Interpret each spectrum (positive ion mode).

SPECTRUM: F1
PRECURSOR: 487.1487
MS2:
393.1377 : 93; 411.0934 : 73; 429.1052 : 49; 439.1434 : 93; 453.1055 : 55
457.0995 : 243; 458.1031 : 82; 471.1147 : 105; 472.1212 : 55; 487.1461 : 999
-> Precursor loses CH4S to 439.1434. Formula candidates: C23H27N4O4S2+, score 0.15. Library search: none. Retention time: 442 s.

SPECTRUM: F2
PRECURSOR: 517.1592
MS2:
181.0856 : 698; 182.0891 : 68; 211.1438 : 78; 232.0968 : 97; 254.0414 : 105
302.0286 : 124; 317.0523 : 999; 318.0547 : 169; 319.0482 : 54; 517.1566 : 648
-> Ion C24H29N4O5S2+, likely [M+H]+ of C24H28N4O5S2; structure open. Confidence 0.70. Retention time: 443 s.
Peak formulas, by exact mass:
- m/z 181.0856 C10H13O3+
- m/z 211.1438 C11H19N2O2+
- m/z 232.0968 C13H14NO3+
- m/z 254.0414 C10H12N3OS2+
- m/z 302.0286 C13H10N4OS2+•
- m/z 317.0523 C14H13N4OS2+
- m/z 319.0482 C13H11N4O4S+
- m/z 517.1566 precursor

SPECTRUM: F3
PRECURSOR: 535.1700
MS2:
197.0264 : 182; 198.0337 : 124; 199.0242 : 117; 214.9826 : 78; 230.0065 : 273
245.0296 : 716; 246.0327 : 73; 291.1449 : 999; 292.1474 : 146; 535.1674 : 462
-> Tentative composition C24H31N4O6S2+. This ion alone may not settle the call. Confidence 0.75. Retention time: 445 s.
Peak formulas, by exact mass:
- m/z 197.0264 C9H9O3S+
- m/z 214.9826 C8H7O3S2+
- m/z 535.1674 precursor

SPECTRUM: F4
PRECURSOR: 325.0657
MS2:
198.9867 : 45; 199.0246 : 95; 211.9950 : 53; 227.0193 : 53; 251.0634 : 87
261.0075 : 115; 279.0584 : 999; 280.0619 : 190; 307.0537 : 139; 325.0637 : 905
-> Precursor loses H2O to 307.0537, CH2O2 to 279.0584. Formula candidates: C11H14N2NaO8+, score 0.78. Top candidate: [M+Na]+ of C11H14N2O8. Assuming C11H14N2NaO8+: fragment formulas: 307.0537 C11H12N2NaO7+, 279.0584 C10H12N2NaO6+, 251.0634 C9H12N2NaO5+, 227.0193 C9H7O7+. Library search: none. Retention time: 446 s.

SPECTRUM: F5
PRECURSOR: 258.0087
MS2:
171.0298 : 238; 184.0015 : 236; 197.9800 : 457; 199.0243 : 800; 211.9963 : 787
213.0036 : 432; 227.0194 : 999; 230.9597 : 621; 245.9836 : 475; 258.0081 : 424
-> Ion formula C10H12NOS3+; adduct and structure open. A better scan would help confirm this. Much of the strong signal is not assigned to this ion. Retention time: 446 s.

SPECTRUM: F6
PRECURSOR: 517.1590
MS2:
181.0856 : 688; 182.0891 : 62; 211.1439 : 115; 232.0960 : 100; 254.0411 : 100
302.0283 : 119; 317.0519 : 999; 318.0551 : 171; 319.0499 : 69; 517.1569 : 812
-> Tentative composition C24H29N4O5S2+. Confidence 0.77. Retention time: 447 s.
Peak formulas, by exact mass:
- m/z 181.0856 C10H13O3+
- m/z 211.1439 C11H19N2O2+
- m/z 232.0960 C13H14NO3+
- m/z 254.0411 C10H12N3OS2+
- m/z 319.0499 C13H11N4O4S+
- m/z 517.1569 precursor

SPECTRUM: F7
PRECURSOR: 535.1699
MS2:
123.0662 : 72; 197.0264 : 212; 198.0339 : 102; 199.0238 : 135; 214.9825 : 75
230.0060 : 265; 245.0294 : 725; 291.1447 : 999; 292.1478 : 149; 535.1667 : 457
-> Tentative composition C24H31N4O6S2+. This ion alone may not settle the call. Confidence 0.73. Retention time: 448 s.
Peak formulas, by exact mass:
- m/z 123.0662 C5H7N4+
- m/z 197.0264 C9H9O3S+
- m/z 214.9825 C8H7O3S2+
- m/z 535.1667 precursor

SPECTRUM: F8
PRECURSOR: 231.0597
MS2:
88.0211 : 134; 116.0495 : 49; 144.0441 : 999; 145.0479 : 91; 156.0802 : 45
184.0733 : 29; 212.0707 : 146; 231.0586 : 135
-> [M+H]+ of C12H10N2OS; best candidate, uncertain: 3-(4,5-dihydro-1,3-thiazole-2-carbonyl)-1H-indole, O=C(C1=NCCS1)c1c[nH]c2ccccc12. Class: Indoles and derivatives. Confidence 0.55. Retention time: 450 s.
Peak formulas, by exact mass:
- m/z 88.0211 C3H6NS+
- m/z 116.0495 C8H6N+
- m/z 144.0441 C9H6NO+
- m/z 156.0802 C11H10N+
- m/z 231.0586 precursor
Ranked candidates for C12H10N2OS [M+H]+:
- 0.55 3-(4,5-dihydro-1,3-thiazole-2-carbonyl)-1H-indole, O=C(C1=NCCS1)c1c[nH]c2ccccc12
- 0.45 something else

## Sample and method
Sample origin: Burkholderia
MS platform: impact
Extract: ethyl acetate
Medium: LB
Genotype: wild type
Strain: Burkholderia cenocepacia J2315
Dataset: Burkholderia trimethoprim LB
